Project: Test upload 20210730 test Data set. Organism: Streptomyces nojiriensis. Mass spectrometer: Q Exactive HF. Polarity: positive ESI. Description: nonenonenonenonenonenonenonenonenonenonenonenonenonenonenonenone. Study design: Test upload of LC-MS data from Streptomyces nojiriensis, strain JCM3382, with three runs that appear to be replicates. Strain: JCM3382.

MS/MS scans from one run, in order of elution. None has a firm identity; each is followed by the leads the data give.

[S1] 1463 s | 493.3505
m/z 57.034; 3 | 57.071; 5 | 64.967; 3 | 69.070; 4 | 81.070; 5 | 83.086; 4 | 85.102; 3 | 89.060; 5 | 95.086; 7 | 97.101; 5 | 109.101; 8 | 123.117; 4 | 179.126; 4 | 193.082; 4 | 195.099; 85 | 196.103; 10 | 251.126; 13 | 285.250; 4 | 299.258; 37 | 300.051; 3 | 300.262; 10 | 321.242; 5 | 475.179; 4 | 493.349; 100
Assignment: Tentative composition C27H50NaO6+.
Fragment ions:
- 493.349 C27H50NaO6+ precursor
- 299.258 C18H35O3+ (C9H15NaO3 lost)
- 251.126 C12H20NaO4+
- 195.099 C9H16NaO3+
- 123.117 C9H15+
- 109.101 C8H13+
- 97.101 C7H13+
- 95.086 C7H11+
- 83.086 C6H11+
- 81.070 C6H9+
- 69.070 C5H9+
- 57.071 C4H9+

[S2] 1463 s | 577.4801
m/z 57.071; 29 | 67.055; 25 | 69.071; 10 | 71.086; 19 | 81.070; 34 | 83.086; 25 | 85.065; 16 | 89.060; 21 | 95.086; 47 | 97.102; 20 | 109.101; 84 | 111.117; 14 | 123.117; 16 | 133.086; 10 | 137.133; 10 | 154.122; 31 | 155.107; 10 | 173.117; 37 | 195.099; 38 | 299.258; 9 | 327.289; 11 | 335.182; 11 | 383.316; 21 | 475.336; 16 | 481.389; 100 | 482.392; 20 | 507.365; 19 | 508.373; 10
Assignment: By mass alone: 173.117 C9H17O3+, 155.107 C9H15O2+, 137.133 C10H17+, 123.117 C9H15+, 111.117 C8H15+, 109.101 C8H13+, 97.102 C7H13+, 95.086 C7H11+, 89.060 C4H9O2+, 85.065 C5H9O+, 83.086 C6H11+, 81.070 C6H9+. Commonly read as 89.060 (polyethylene glycol unit), though other structures fit. No confident formula. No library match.

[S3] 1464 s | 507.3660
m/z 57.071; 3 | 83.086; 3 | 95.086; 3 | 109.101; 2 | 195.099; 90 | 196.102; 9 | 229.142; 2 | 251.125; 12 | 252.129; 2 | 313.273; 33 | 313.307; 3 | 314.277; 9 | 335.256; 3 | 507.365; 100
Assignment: Tentative composition C28H52NaO6+.
Fragment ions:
- 507.365 C28H52NaO6+ precursor
- 195.099 C9H16NaO3+

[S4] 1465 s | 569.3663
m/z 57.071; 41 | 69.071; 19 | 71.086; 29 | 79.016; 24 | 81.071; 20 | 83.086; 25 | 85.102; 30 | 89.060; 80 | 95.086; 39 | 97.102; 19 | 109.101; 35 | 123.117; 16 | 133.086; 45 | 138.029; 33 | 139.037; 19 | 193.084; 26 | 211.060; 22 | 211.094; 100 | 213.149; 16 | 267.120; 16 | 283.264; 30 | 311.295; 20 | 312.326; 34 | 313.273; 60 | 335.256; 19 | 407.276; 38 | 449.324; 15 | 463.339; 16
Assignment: By mass alone: 133.086 C6H13O3+, 123.117 C9H15+, 109.101 C8H13+, 97.102 C7H13+, 95.086 C7H11+, 89.060 C4H9O2+, 85.102 C6H13+, 83.086 C6H11+, 71.086 C5H11+. Commonly read as 133.086 (polyethylene glycol unit), 89.060 (polyethylene glycol unit), though other structures fit. No confident formula. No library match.

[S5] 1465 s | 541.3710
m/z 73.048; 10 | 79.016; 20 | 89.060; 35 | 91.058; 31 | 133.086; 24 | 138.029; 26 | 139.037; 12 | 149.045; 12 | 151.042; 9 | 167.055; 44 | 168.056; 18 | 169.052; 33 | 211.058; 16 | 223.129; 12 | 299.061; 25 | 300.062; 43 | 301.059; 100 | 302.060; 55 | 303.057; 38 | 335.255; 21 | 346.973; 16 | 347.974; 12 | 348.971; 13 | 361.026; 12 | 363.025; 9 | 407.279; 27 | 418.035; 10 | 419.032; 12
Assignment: By mass alone: 169.052 C9H5N4+, 149.045 C5H9O5+, 133.086 C6H13O3+, 89.060 C4H9O2+. Commonly read as 133.086 (polyethylene glycol unit), 89.060 (polyethylene glycol unit), though other structures fit. No confident formula. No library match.

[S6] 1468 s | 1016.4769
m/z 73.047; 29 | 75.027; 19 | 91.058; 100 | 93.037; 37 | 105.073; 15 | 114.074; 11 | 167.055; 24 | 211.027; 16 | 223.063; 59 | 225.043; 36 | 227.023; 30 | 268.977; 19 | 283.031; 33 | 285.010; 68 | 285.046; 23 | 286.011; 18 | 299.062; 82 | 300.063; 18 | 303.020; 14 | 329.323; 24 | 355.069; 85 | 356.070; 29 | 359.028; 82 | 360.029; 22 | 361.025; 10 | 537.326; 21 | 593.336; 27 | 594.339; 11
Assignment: Reads as siloxane background ion. Estimated probability 0.95.

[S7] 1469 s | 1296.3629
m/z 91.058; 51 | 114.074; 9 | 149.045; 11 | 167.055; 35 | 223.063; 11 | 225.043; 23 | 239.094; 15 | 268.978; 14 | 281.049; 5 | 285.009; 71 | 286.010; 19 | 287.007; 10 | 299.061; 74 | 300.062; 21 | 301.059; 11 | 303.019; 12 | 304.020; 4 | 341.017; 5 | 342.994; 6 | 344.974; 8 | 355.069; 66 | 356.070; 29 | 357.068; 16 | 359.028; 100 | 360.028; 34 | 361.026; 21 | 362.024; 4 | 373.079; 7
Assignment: Reads as siloxane background ion. Estimated probability 0.95.

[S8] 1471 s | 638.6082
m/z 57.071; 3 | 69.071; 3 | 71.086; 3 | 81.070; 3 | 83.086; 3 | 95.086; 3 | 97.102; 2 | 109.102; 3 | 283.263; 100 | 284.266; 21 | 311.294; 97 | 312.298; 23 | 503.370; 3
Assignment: The ion is C40H80NO4+.
